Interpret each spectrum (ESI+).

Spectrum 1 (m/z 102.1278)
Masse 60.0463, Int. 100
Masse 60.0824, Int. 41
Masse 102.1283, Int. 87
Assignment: Tentative composition C6H16N+. Some main peaks are unassigned, so the spectrum may be mixed. Retention 1.4 min.

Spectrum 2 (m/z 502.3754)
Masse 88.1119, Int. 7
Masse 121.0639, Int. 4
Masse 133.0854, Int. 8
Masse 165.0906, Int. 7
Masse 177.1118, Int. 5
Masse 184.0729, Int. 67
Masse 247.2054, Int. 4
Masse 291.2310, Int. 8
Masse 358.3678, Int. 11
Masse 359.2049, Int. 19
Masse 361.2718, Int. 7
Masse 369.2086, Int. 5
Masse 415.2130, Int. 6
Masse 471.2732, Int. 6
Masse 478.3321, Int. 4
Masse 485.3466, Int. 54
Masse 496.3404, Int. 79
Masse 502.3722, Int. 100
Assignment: Losses from the precursor: NH3 to 485.3466. Low-mass fragments fit 88.1119 C5H14N+. Retention 1.4 min.

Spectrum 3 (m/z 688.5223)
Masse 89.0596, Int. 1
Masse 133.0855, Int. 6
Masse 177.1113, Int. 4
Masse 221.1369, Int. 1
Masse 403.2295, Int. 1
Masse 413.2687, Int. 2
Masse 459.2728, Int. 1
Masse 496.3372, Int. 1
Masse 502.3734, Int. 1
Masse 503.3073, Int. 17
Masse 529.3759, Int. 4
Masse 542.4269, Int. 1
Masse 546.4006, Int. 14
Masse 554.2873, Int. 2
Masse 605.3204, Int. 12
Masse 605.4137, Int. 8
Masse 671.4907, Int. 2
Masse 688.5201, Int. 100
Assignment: Tentative composition C34H74NO12+. This scan alone may not settle the call. Retention 1.4 min.

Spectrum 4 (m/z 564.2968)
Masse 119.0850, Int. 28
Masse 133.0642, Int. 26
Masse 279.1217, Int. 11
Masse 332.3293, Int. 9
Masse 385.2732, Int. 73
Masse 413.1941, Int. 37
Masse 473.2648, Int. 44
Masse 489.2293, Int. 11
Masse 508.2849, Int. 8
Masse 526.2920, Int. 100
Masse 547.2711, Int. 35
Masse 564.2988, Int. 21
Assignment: Losses from the precursor: NH3 to 547.2711. Retention 1.3 min.

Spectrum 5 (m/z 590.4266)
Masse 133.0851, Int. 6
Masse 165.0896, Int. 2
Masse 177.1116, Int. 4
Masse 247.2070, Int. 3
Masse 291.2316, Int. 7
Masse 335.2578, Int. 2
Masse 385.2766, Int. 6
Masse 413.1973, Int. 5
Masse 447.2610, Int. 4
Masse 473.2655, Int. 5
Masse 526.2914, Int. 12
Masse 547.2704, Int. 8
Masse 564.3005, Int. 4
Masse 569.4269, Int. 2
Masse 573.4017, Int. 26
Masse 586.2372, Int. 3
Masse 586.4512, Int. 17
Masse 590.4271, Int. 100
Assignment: Tentative composition C31H60NO9+. Retention 1.4 min.

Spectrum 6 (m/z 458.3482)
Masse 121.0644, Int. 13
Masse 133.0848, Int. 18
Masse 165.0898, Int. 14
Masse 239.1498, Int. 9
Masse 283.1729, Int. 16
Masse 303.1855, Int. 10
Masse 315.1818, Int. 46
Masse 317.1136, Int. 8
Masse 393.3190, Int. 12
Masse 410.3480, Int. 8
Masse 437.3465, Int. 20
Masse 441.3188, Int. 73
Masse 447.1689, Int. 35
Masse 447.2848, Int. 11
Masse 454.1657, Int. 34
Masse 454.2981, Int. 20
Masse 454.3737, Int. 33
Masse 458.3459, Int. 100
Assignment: The ion is C25H48NO6+. This scan alone may not settle the call. Retention 1.4 min.

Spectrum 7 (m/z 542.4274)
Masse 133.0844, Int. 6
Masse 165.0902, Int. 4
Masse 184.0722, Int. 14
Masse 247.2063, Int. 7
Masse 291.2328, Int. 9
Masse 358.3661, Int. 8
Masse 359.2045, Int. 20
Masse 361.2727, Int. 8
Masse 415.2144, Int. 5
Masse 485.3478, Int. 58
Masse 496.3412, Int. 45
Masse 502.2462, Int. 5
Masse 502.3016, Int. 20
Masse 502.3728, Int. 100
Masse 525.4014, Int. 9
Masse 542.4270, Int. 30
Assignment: Tentative composition C27H60NO9+. This spectrum alone may not be enough to confirm it. Some main peaks are unassigned, so the spectrum may be mixed. Retention 1.4 min.

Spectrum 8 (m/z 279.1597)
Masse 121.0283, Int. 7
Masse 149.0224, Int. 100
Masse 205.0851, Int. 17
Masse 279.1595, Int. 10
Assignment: Tentatively Dibutyl phthalate, CCCCOC(=O)c1ccccc1C(=O)OCCCC or a related isomer (C16H22O4, [M+H]+). Likely class: Benzene and substituted derivatives. Retention 1.5 min.
Structure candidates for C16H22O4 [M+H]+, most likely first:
  Dibutyl phthalate, CCCCOC(=O)c1ccccc1C(=O)OCCCC: 0.36
  Octyl hydrogen phthalate, CCCCCCCCOC(=O)c1ccccc1C(=O)O: 0.08
  Butyl isobutyl phthalate, CCCCOC(=O)c1ccccc1C(=O)OCC(C)C: 0.07
  Diisobutyl phthalate, CC(C)COC(=O)c1ccccc1C(=O)OCC(C)C: 0.04
  not listed: 0.45
Peak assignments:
  121.0283: C7H5O2+ (loss of C9H18O2)
  149.0224: C8H5O3+ (loss of C8H18O)
  205.0851: C12H13O3+ (loss of C4H10O)
  279.1595: precursor

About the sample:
Run type: pooled QC
Method: QTOF positive mode
Dataset: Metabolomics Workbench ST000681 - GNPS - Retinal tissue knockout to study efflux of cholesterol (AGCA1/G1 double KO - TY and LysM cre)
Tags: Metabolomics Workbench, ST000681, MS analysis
